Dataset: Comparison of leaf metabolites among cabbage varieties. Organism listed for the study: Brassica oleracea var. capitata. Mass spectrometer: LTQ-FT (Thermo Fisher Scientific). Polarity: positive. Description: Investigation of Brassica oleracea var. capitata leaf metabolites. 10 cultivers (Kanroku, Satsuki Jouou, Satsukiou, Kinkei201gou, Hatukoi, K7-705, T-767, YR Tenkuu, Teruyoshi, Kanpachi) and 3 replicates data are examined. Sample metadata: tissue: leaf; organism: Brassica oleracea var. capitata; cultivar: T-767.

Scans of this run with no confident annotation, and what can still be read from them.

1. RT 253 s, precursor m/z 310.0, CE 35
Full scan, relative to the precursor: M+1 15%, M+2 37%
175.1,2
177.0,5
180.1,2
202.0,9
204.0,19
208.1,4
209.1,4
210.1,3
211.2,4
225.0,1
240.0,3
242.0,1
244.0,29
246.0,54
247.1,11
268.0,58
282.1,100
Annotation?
Reads as inorganic or metal-containing ion. This scan alone may not settle the call.

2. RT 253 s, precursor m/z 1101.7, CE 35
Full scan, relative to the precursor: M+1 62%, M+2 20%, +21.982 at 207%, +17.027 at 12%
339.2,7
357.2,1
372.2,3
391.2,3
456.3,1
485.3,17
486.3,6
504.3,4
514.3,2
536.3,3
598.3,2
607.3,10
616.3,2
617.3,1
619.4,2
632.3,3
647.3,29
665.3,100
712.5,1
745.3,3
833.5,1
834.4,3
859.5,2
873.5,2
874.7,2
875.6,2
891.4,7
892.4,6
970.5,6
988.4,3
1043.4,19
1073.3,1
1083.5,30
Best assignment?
Tentatively Aureobasidin A, CCC(C)C1NC(=O)C2CCCN2C(=O)C(Cc2ccccc2)N(C)C(=O)C(Cc2ccccc2)NC(=O)C(C(C)C)N(C)C(=O)C(C(C)CC)OC(=O)C(C(C)(C)O)N(C)C(=O)C(CC(C)C)NC(=O)C(C(C)C)N(C)C1=O or a related isomer (C60H92N8O11, [M+H]+). This scan alone may not settle the call.
Ranked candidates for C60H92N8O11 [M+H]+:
  Aureobasidin A, CCC(C)C1NC(=O)C2CCCN2C(=O)C(Cc2ccccc2)N(C)C(=O)C(Cc2ccccc2)NC(=O)C(C(C)C)N(C)C(=O)C(C(C)CC)OC(=O)C(C(C)(C)O)N(C)C(=O)C(CC(C)C)NC(=O)C(C(C)C)N(C)C1=O: 0.52
  CCC(C)C1OC(=O)C(C(C)(C)O)N(C)C(=O)C(CC(C)C)NC(=O)C(C(C)C)N(C)C(=O)C(CC(C)C)NC(=O)C2CCCN2C(=O)C(Cc2ccccc2)N(C)C(=O)C(Cc2ccccc2)NC(=O)C(C(C)C)N(C)C1=O: 0.03
  not listed: 0.45

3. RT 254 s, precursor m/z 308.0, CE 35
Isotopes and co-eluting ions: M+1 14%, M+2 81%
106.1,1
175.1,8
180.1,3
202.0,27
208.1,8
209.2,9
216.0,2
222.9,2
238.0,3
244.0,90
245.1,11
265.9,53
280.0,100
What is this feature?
Reads as inorganic or metal-containing ion. This scan alone may not settle the call.

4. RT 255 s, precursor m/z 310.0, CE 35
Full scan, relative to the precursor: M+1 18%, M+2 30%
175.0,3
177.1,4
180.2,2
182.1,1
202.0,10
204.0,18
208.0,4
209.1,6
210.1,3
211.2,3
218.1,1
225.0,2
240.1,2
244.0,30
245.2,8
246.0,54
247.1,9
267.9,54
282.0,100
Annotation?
Reads as inorganic or metal-containing ion. This scan alone may not settle the call.

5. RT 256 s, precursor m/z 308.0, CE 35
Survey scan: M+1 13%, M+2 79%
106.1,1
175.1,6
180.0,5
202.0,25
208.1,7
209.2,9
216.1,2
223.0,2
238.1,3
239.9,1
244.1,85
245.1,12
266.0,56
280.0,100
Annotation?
Reads as inorganic or metal-containing ion. This scan alone may not settle the call.

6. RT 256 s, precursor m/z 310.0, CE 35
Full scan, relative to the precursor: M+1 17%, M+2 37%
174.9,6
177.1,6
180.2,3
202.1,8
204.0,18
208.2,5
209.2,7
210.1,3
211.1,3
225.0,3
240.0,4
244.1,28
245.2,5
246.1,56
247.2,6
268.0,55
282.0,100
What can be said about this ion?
Reads as inorganic or metal-containing ion. This scan alone may not settle the call.

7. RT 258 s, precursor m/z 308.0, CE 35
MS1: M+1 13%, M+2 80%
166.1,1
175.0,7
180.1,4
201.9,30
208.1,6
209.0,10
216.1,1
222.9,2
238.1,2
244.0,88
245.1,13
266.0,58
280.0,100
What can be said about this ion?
Reads as inorganic or metal-containing ion. This scan alone may not settle the call.

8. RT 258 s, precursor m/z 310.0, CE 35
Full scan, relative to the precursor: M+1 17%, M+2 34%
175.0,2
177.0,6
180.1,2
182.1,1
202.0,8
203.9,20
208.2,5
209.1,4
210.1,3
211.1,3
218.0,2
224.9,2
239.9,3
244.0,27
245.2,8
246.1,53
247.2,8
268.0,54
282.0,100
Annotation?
Reads as inorganic or metal-containing ion. This scan alone may not settle the call.

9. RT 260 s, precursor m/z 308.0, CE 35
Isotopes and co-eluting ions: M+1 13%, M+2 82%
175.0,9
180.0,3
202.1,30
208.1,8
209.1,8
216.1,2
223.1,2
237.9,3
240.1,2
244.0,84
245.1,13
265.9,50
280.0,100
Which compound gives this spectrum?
Reads as inorganic or metal-containing ion. This scan alone may not settle the call.

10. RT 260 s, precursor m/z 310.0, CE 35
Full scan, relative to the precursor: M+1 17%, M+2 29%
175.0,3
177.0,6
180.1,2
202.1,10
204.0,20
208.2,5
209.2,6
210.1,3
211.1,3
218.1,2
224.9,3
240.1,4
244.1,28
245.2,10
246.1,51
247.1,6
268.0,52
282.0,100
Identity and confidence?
Reads as inorganic or metal-containing ion. This scan alone may not settle the call.

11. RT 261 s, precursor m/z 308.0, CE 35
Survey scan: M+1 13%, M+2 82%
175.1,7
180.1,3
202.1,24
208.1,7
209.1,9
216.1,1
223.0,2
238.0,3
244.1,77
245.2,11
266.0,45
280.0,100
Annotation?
Reads as inorganic or metal-containing ion. This scan alone may not settle the call.

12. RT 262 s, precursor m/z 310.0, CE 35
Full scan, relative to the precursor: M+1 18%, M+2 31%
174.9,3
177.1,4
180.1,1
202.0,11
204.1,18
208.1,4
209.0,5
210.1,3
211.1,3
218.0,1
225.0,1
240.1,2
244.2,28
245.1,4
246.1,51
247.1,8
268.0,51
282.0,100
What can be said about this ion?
Reads as inorganic or metal-containing ion. This scan alone may not settle the call.

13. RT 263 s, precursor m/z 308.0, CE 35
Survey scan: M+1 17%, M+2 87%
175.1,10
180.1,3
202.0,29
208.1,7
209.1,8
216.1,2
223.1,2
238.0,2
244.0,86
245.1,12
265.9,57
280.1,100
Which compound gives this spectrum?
Reads as inorganic or metal-containing ion. This scan alone may not settle the call.

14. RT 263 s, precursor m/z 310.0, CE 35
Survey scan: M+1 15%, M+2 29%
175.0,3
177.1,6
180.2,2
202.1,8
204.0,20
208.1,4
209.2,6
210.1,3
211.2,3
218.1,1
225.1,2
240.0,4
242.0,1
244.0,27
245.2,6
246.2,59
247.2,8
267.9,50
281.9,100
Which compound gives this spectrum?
Reads as inorganic or metal-containing ion. This scan alone may not settle the call.

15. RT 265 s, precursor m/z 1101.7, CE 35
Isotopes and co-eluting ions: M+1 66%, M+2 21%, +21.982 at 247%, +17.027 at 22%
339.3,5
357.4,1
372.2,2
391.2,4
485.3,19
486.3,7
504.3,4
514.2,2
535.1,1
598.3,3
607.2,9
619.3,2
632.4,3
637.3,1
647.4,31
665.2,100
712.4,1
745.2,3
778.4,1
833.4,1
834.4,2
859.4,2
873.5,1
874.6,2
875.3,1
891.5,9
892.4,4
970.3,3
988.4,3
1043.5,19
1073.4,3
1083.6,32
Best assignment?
Tentatively Aureobasidin A, CCC(C)C1NC(=O)C2CCCN2C(=O)C(Cc2ccccc2)N(C)C(=O)C(Cc2ccccc2)NC(=O)C(C(C)C)N(C)C(=O)C(C(C)CC)OC(=O)C(C(C)(C)O)N(C)C(=O)C(CC(C)C)NC(=O)C(C(C)C)N(C)C1=O or a related isomer (C60H92N8O11, [M+H]+).
Ranked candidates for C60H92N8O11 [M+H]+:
  Aureobasidin A, CCC(C)C1NC(=O)C2CCCN2C(=O)C(Cc2ccccc2)N(C)C(=O)C(Cc2ccccc2)NC(=O)C(C(C)C)N(C)C(=O)C(C(C)CC)OC(=O)C(C(C)(C)O)N(C)C(=O)C(CC(C)C)NC(=O)C(C(C)C)N(C)C1=O: 0.56
  not listed: 0.44
